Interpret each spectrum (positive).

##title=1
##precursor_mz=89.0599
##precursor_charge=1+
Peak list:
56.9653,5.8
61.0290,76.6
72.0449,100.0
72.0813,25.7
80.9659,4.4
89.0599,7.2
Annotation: Ion formula C4H9O2+; adduct and structure open. This scan alone may not settle the call. Some main peaks are unassigned, so the spectrum may be mixed. It comes off at 123 s.

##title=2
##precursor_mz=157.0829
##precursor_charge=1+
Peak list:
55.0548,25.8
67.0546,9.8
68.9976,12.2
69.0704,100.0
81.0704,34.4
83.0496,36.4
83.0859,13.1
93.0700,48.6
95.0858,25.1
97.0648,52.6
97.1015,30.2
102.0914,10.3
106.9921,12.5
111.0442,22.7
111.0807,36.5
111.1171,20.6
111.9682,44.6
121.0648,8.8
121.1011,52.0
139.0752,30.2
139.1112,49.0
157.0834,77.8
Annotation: Likely formula C6H14O3 ([M+Na]+, ion C6H14NaO3+). It comes off at 124 s.

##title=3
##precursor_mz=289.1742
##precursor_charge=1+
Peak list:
59.0498,4.1 "C3H7O+"
84.0446,4.1 "C4H6NO+"
85.0288,5.2 "C4H5O2+"
87.0441,8.2 "C4H7O2+"
91.0545,4.9 "C7H7+"
107.0492,19.5 "C7H7O+"
119.0854,65.2 "C9H11+"
120.0888,5.4
125.0958,21.3 "C8H13O+"
130.0494,5.4 "C5H8NO3+"
135.0801,21.3 "C9H11O+"
142.1223,16.7 "C8H16NO+"
143.1061,100.0 "C8H15O2+"
160.1330,21.1 "C8H18NO2+"
200.0848,19.8
208.1314,5.3
270.9523,5.5
272.1497,4.7 "C13H22NO5+ loss of NH3"
289.1768,6.0 "C13H25N2O5+ precursor"
Annotation: Ion formula probably C13H25N2O5+. It comes off at 126 s.

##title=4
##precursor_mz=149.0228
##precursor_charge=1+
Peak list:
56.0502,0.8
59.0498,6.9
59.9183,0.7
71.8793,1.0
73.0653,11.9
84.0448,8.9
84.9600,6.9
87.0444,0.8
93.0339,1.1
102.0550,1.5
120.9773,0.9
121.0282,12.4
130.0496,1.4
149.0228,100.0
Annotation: Ion formula probably C8H5O3+. It comes off at 128 s.

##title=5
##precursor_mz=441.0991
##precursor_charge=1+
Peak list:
69.0339,10.5 "C4H5O+"
85.0287,63.6 "C4H5O2+"
97.0286,25.5 "C5H5O2+"
98.9843,100.0 "H4O4P+"
109.0285,9.1 "C6H5O2+"
127.0387,25.8 "C6H7O3+"
145.0489,18.9 "C6H9O4+"
288.9982,4.4
Annotation: Likely formula C12H25O15P ([M+H]+, ion C12H26O15P+). It comes off at 128 s.

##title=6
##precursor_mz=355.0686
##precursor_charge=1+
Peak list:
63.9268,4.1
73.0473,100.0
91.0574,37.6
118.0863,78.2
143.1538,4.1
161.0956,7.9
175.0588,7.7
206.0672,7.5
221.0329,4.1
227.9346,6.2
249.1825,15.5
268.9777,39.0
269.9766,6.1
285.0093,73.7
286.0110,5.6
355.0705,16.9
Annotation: Likely siloxane background ion. It comes off at 129 s.

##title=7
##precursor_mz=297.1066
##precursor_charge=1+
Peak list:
70.0291,38.9 "C3H4NO+"
74.0969,5.5 "C4H12N+"
99.0554,5.5 "C4H7N2O+"
123.0437,6.9 "C7H7O2+"
136.0754,100.0 "C8H10NO+"
137.0792,4.9
145.1896,4.3
147.0432,6.3 "C9H7O2+"
149.0234,10.3 "C8H5O3+"
152.0560,40.2 "C4H10NO5+"
154.9411,6.3
165.0539,74.4 "C9H9O3+"
182.0806,41.0 "C9H12NO3+"
205.0975,4.7 "C11H13N2O2+ loss of C2H4O4"
234.0752,5.2 "C12H12NO4+ loss of CH5NO2"
250.8797,18.1
251.1022,48.7 "C12H15N2O4+ loss of CH2O2"
268.8898,10.9
281.0518,8.7
Annotation: [M+H]+ of C13H16N2O6; best candidate, uncertain: NC(CC(=O)NC(Cc1ccc(O)cc1)C(=O)O)C(=O)O. It comes off at 130 s.
Ranked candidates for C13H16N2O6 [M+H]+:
  NC(CC(=O)NC(Cc1ccc(O)cc1)C(=O)O)C(=O)O 0.59
  Aspartyltyrosine, NC(CC(=O)O)C(=O)NC(Cc1ccc(O)cc1)C(=O)O 0.09
  other 0.32

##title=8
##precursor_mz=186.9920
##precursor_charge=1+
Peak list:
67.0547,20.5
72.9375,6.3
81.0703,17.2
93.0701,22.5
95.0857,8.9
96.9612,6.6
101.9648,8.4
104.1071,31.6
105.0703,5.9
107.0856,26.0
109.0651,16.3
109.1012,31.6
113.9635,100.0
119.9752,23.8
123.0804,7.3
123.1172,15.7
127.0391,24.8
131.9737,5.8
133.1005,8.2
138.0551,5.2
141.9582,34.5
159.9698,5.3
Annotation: Likely inorganic or metal-containing ion. It comes off at 131 s.

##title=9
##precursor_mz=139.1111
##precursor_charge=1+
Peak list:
55.0549,4.8 "C4H7+ loss of C5H8O"
56.9654,15.1
67.0548,5.5 "C5H7+ loss of C4H8O"
68.9977,20.0
69.0340,10.3 "C4H5O+ loss of C5H10"
69.0705,30.5 "C5H9+ loss of C4H6O"
79.0545,17.8 "C6H7+ loss of C3H8O"
81.0702,16.1 "C6H9+ loss of C3H6O"
83.0495,64.8 "C5H7O+ loss of C4H8"
83.0858,5.1 "C6H11+ loss of C3H4O"
84.9601,100.0
93.0701,46.1 "C7H9+ loss of C2H6O"
95.0493,5.0 "C6H7O+ loss of C3H8"
95.0859,23.8 "C7H11+ loss of C2H4O"
97.0650,14.9 "C6H9O+ loss of C3H6"
98.9844,29.5
102.9708,9.8
111.0078,9.3
121.0285,12.9
121.1011,37.5 "C9H13+ loss of H2O"
139.1113,56.1 "C9H15O+ precursor"
Annotation: Ion formula C9H15O+; adduct and structure open. It comes off at 132 s.
Ranked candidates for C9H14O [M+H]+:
  Trans,cis-2,6-Nonadienal, CCC=CCCC=CC=O 0.14
  7-methyloct-6-en-1-yn-3-ol, C#CC(O)CCC=C(C)C 0.05
  CC(C)C1C=CC(=O)CC1 0.05
  other 0.76

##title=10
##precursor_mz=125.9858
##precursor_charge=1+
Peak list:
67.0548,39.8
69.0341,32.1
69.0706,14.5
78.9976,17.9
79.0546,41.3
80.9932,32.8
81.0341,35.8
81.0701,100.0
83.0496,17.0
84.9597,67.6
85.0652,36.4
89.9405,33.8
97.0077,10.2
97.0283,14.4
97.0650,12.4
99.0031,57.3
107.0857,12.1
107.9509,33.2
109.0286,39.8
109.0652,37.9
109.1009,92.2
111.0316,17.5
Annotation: Not annotated. It comes off at 132 s.

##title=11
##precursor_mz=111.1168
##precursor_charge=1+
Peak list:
55.0549,30.6 "C4H7+ loss of C4H8"
56.9655,30.4
67.0546,8.0 "C5H7+ loss of C3H8"
68.9977,6.1
69.0340,4.5
69.0704,100.0 "C5H9+ loss of C3H6"
70.0655,4.6
79.0181,8.5
83.0495,24.2
83.0861,5.9 "C6H11+ loss of C2H4"
84.0813,4.0
88.0046,7.5
88.0235,5.0
91.0546,16.7
93.0702,23.3
95.0494,9.4
97.0097,6.1
Annotation: Ion formula probably C8H15+. It comes off at 133 s.

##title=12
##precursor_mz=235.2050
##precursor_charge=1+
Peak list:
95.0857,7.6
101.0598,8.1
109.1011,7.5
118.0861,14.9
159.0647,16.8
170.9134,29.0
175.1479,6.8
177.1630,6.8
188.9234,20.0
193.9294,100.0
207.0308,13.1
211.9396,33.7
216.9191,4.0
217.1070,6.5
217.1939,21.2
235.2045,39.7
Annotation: Ion formula probably C16H27O+. This scan alone may not settle the call. Some main peaks are unassigned, so the spectrum may be mixed. It comes off at 134 s.

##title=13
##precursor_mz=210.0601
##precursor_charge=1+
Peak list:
59.0497,7.8 "C3H7O+"
67.0548,7.9 "C5H7+"
95.0494,17.6
95.0858,6.8
97.0288,8.7 "C5H5O2+"
105.0339,8.3
111.0076,21.0 "C5H3O3+ loss of CH9NO4"
115.1226,14.3
129.0181,100.0 "C5H5O4+ loss of CH7NO3"
139.0022,37.7
139.0388,9.2
147.0280,13.7 "C5H7O5+ loss of CH5NO2"
149.0591,14.9
157.0126,23.3 "C6H5O5+ loss of 2 H2O + NH3"
157.0495,7.4
Annotation: Likely Citric acid, O=C(O)CC(O)(CC(=O)O)C(=O)O (C6H8O7, [M+NH4]+). It comes off at 134 s.
Ranked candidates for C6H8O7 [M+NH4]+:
  Citric acid, O=C(O)CC(O)(CC(=O)O)C(=O)O 0.81
  other 0.19

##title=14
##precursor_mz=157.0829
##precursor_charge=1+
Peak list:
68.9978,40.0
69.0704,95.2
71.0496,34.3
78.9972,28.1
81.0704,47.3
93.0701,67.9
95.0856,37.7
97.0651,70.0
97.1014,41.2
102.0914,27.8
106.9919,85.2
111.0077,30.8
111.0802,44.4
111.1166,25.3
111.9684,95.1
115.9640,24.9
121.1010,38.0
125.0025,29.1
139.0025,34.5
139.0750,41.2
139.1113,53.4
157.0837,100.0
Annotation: Ion formula probably C6H14NaO3+. This scan alone may not settle the call. Some main peaks are unassigned, so the spectrum may be mixed. It comes off at 135 s.

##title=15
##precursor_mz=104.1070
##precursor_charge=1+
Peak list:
56.9654,3.2
58.0658,14.7 "C3H8N+ loss of C2H6O"
60.0814,13.6 "C3H10N+ loss of C2H4O"
62.0606,0.9 "C2H8NO+ loss of C3H6"
69.0341,0.9
72.9162,0.7
77.0389,1.7
87.0443,1.4
95.0492,16.2
104.1070,100.0 "C5H14NO+ precursor"
Annotation: Ion formula probably C5H14NO+. Class: Organonitrogen compounds. It comes off at 135 s.

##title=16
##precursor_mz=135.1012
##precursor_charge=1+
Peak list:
57.0341,4.0 "C3H5O+ loss of C3H10O2"
59.0499,4.9 "C3H7O+ loss of C3H8O2"
69.0340,11.2 "C4H5O+ loss of C2H10O2"
73.0652,100.0 "C4H9O+ (*CCOCC)"
89.0599,17.7 "C4H9O2+ loss of C2H6O"
95.0494,4.2
107.0491,5.8
Annotation: Likely 2-(2-Ethoxyethoxy)ethanol, CCOCCOCCO (C6H14O3, [M+H]+). Class: Organooxygen compounds. It comes off at 136 s.
Ranked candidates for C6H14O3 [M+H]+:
  2-(2-Ethoxyethoxy)ethanol, CCOCCOCCO 0.77
  other 0.23

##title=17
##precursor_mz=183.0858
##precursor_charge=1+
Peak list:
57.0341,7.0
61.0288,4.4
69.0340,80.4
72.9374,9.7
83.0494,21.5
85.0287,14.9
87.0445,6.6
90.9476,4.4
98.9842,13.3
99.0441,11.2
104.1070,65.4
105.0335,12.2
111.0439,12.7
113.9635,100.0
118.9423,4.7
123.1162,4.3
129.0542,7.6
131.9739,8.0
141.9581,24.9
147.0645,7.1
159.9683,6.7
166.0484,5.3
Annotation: Ion formula C6H15O6+; adduct and structure open. Some main peaks are unassigned, so the spectrum may be mixed. It comes off at 136 s.

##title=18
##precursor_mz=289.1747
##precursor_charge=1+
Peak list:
59.0496,7.8 "C3H7O+"
86.0968,4.1 "C5H12N+"
87.0444,5.0 "C4H7O2+"
91.0543,6.4 "C7H7+"
95.0496,6.5 "C6H7O+"
98.9842,37.9
107.0491,14.6 "C7H7O+"
119.0852,59.7 "C9H11+"
120.0891,6.8
124.1123,4.9 "C8H14N+"
125.0959,19.6 "C8H13O+"
127.0154,8.5
130.0502,4.6 "C5H8NO3+"
135.0803,16.0 "C9H11O+"
142.1223,20.9 "C8H16NO+"
143.1061,100.0 "C8H15O2+"
160.1326,25.8 "C8H18NO2+"
208.1324,4.8 "C12H18NO2+ loss of CH7NO3"
271.0213,4.2
272.1501,6.5 "C13H22NO5+ loss of NH3"
Annotation: Ion formula probably C13H25N2O5+. It comes off at 137 s.

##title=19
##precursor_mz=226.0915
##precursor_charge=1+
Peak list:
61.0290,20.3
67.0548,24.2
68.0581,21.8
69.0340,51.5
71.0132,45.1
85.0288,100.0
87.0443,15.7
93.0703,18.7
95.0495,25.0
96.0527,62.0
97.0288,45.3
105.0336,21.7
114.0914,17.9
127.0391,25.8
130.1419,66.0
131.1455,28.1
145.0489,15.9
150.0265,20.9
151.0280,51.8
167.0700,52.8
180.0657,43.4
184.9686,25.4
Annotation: Ion formula probably C7H16NO7+. The call may need more than this one scan. It comes off at 137 s.

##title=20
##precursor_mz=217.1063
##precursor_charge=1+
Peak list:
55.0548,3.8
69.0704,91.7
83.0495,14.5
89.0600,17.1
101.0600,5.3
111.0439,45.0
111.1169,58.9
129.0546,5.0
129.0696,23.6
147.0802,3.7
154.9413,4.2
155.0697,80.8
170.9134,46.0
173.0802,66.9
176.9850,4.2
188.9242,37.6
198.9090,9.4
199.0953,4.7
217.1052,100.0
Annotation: Ranked ion formulas (unconfirmed): C10H17O5+ 0.86; C9H14N4NaO+ 0.10. The first would be C10H16O5 as [M+H]+. Assuming C10H17O5+: fragments: 199.0953 C10H15O4+, 173.0802 C8H13O4+, 155.0697 C8H11O3+, 129.0546 C6H9O3+, 111.1169 C8H15+, 111.0439 C6H7O2+, 101.0600 C5H9O2+, 89.0600 C4H9O2+, 83.0495 C5H7O+, 69.0704 C5H9+, 55.0548 C4H7+. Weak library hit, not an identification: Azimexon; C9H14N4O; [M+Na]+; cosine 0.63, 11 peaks. It comes off at 137 s.

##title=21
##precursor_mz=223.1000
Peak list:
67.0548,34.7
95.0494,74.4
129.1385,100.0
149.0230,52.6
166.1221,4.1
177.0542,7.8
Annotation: Low-mass fragments fit 67.0548 C5H7+. It comes off at 138 s.

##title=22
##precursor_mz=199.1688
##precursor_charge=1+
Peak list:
55.0548,5.4 "C4H7+"
69.0340,29.2 "C4H5O+"
69.0704,100.0 "C5H9+"
74.0968,17.3
81.0339,4.7 "C5H5O+"
83.0495,7.6 "C5H7O+"
83.0857,8.6 "C6H11+"
85.0288,6.2 "C4H5O2+"
99.0442,6.5 "C5H7O2+"
111.0438,8.2
111.1167,45.4 "C8H15+ loss of C4H8O2"
128.9511,4.8
129.0544,14.2
147.0646,11.3
158.9627,6.0
165.0755,6.1
176.9725,8.8
181.9791,5.6
Annotation: Likely formula C12H22O2 ([M+H]+, ion C12H23O2+). It comes off at 138 s.

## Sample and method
Listed for the study as a whole: Bacteria, Fungi
Mass spectrometer: Q Exactive Plus
Material: building material coupon swab
Setting: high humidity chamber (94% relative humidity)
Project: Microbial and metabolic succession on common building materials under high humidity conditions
